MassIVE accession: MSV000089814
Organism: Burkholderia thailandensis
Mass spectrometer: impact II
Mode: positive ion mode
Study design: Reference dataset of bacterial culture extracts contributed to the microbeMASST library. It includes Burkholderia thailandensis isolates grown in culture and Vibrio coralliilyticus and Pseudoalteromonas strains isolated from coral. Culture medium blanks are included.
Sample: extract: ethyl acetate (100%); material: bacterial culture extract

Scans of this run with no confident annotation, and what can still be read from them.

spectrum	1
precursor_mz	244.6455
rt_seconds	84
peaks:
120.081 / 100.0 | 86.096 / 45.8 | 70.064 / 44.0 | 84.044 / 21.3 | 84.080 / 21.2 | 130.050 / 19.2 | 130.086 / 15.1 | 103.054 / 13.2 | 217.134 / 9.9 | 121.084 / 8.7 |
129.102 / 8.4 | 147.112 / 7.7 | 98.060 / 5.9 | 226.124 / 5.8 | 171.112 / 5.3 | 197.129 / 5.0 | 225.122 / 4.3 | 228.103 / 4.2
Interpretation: Not annotated.

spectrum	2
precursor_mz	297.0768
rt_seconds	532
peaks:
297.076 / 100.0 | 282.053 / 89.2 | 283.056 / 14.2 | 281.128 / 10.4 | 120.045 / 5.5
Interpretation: Tentative composition C17H13O5+. Confidence 0.68.
Annotated peaks: 282.053 C16H10O5+•; 297.076 precursor

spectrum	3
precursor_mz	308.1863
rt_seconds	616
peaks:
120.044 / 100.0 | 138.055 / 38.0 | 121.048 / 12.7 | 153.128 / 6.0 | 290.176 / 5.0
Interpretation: C17H26NO4+; most likely C17H25NO4 as [M+H]+. No structure assigned. Confidence 0.78.
Annotated peaks: 120.044 C7H6NO+; 138.055 C7H8NO2+; 153.128 C10H17O+; 290.176 C17H24NO3+

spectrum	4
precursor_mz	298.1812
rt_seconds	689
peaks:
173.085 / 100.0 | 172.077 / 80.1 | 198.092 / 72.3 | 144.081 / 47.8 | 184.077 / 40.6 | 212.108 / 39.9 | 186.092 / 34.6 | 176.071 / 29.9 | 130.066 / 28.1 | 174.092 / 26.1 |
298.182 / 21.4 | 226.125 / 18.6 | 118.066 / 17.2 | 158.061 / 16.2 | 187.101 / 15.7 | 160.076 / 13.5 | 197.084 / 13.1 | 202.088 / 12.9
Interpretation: Ranked ion formulas (unconfirmed): C19H24NO2+ 0.89. If right, neutral C19H23NO2, [M+H]+. Under C19H24NO2+: fragments: 212.108 C14H14NO+, 202.088 C12H12NO2+, 198.092 C13H12NO+, 186.092 C12H12NO+, 184.077 C12H10NO+, 176.071 C10H10NO2+, 174.092 C11H12NO+, 172.077 C11H10NO+, 160.076 C10H10NO+, 158.061 C10H8NO+, 144.081 C10H10N+, 130.066 C9H8N+, 118.066 C8H8N+.
